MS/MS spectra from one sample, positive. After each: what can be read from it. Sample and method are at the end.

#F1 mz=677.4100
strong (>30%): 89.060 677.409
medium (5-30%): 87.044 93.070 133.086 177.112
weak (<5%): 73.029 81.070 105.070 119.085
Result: Formula candidates: C34H61O13+ (100% of fragment height). The first would be C34H60O13 as [M+H]+. If C34H61O13+: fragment formulas: 177.112 C8H17O4+, 119.085 C9H11+, 105.070 C8H9+, 93.070 C7H9+, 89.060 C4H9O2+, 87.044 C4H7O2+, 81.070 C6H9+, 73.029 C3H5O2+. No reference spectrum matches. Retention time: 5.1 min.

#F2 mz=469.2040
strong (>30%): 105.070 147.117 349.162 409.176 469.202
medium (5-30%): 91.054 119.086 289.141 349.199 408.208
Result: Ion C21H34NaO10+, likely [M+Na]+ of C21H34O10; structure open. Class: Carboxylic acids and derivatives. Retention time: 5.1 min.
Peak formulas, by exact mass: 91.054 C7H7+; 105.070 C8H9+; 119.086 C9H11+; 147.117 C11H15+; 289.141 C15H22NaO4+; 349.162 C17H26NaO6+; 469.202 C21H34NaO10+ (precursor)

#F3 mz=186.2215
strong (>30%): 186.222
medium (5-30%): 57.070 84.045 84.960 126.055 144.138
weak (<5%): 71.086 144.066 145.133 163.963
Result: Composition C12H28N+; not identified further. Retention time: 5.1 min.

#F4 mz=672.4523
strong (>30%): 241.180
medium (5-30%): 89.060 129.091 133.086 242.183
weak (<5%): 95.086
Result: Ion C32H66NO13+, likely [M+NH4]+ of C32H62O13; structure open. Retention time: 5.1 min.
Peak formulas, by exact mass: 89.060 C4H9O2+; 95.086 C7H11+; 129.091 C7H13O2+; 241.180 C14H25O3+

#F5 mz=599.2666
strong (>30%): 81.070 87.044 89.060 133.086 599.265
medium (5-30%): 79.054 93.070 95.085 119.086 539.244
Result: Best ion formula, uncertain: C27H44NaO13+. This ion alone may not settle the call. Retention time: 5.0 min.
Peak formulas, by exact mass: 79.054 C6H7+; 81.070 C6H9+; 87.044 C4H7O2+; 89.060 C4H9O2+; 93.070 C7H9+; 95.085 C7H11+; 119.086 C9H11+; 539.244 C25H40NaO11+; 599.265 C27H44NaO13+ (precursor)

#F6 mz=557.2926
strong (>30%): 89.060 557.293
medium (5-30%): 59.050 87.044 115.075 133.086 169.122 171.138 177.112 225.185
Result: By mass alone: 171.138 C10H19O2+, 169.122 C10H17O2+, 89.060 C4H9O2+, 87.044 C4H7O2+, 59.050 C3H7O+. Formula candidates: C28H45O11+ (97% of fragment height). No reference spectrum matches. Retention time: 5.1 min.

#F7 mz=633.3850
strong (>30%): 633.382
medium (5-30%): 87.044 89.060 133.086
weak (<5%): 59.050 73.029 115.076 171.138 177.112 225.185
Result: Best ion formula, uncertain: C30H58NaO12+. This ion alone may not settle the call. Retention time: 5.2 min.
Peak formulas, by exact mass: 59.050 C3H7O+; 73.029 C3H5O2+; 87.044 C4H7O2+; 89.060 C4H9O2+; 115.076 C6H11O2+; 171.138 C10H19O2+; 177.112 C8H17O4+; 225.185 C14H25O2+; 633.382 C30H58NaO12+ (precursor)

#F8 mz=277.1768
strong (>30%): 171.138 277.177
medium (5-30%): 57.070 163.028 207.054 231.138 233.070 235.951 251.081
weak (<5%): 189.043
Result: Ion C15H26NaO3+, likely [M+Na]+ of C15H26O3; structure open. This scan alone may not settle the call. Retention time: 5.1 min.
Peak formulas, by exact mass: 57.070 C4H9+; 171.138 C10H19O2+; 277.177 C15H26NaO3+ (precursor)
Ranked candidates for C15H26O3 [M+Na]+: 6-Acetoxydihydrotheaspirane, CC(=O)OC1(C)CCCC(C)(C)C12CCC(C)O2 0.38; other 0.62

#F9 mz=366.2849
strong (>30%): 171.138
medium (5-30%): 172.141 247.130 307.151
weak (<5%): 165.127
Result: [M+NH4]+ of C18H36O6, probably 2-[2-[2-(2-ethoxyethoxy)ethoxy]ethoxy]ethyl octanoate, CCCCCCCC(=O)OCCOCCOCCOCCOCC. Class: Fatty Acyls. Retention time: 5.1 min.
Peak formulas, by exact mass: 165.127 C11H17O+; 171.138 C10H19O2+
Ranked candidates for C18H36O6 [M+NH4]+: 2-[2-[2-(2-ethoxyethoxy)ethoxy]ethoxy]ethyl octanoate, CCCCCCCC(=O)OCCOCCOCCOCCOCC 0.74; other 0.26

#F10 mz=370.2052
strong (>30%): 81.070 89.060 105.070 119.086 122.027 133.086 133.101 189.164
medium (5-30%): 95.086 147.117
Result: Ion C19H32NO4S+, likely [M+H]+ of C19H31NO4S; structure open. Retention time: 5.1 min.
Peak formulas, by exact mass: 81.070 C6H9+; 95.086 C7H11+; 105.070 C8H9+; 119.086 C9H11+; 122.027 C3H8NO2S+; 147.117 C11H15+; 189.164 C14H21+
Ranked candidates for C19H31NO4S [M+H]+: CCCCCCCC=CC=CC=CC(CC(=O)O)SCC(N)C(=O)O (in silico) 0.14; other 0.86

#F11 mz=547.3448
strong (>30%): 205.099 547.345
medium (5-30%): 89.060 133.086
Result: Ion C26H52NaO10+, likely [M+Na]+ of C26H52O10; structure open. Class: Fatty Acyls. This ion alone may not settle the call. Retention time: 5.0 min.
Peak formulas, by exact mass: 89.060 C4H9O2+; 547.345 C26H52NaO10+ (precursor)

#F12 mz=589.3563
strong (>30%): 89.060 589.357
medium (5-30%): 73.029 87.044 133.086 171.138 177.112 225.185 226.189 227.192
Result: By mass alone: 171.138 C10H19O2+, 89.060 C4H9O2+, 87.044 C4H7O2+, 73.029 C3H5O2+. Formula candidates: C30H53O11+ (87% of fragment height). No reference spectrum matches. Retention time: 5.0 min.

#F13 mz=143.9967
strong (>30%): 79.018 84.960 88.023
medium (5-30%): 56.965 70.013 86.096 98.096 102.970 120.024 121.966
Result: By mass alone: 79.018 C5H3O+. Formula: undetermined. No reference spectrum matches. Retention time: 5.1 min.

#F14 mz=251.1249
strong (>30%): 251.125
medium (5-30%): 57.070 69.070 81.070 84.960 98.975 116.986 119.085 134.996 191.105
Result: Mass differences fit C2H4O2 to 191.105. By mass alone: 81.070 C6H9+, 69.070 C5H9+, 57.070 C4H9+. Formula: undetermined. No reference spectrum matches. Retention time: 5.1 min.

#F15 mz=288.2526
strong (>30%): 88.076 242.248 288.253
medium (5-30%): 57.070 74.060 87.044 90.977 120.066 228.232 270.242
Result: Ion C16H34NO3+, likely [M+H]+ of C16H33NO3; structure open. Class: Carboxylic acids and derivatives. Retention time: 5.1 min.
Peak formulas, by exact mass: 57.070 C4H9+; 74.060 C3H8NO+; 87.044 C4H7O2+; 88.076 C4H10NO+; 120.066 C4H10NO3+; 228.232 C14H30NO+; 242.248 C15H32NO+; 270.242 C16H32NO2+; 288.253 C16H34NO3+ (precursor)
Ranked candidates for C16H33NO3 [M+H]+: 2-[dodecyl(2-hydroxyethyl)amino]acetic acid, CCCCCCCCCCCCN(CCO)CC(=O)O 0.25; other 0.75

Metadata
Species: Homo sapiens
Mass spectrometer: Q Exactive
Study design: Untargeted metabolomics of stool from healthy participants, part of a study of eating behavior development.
Sample metadata: material: stool; method: C18 RP-UHPLC, Q Exactive, positive mode; clinical group: healthy; extract: ethanol-water (9:1)
Title: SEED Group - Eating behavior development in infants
Tags: Metabolomics
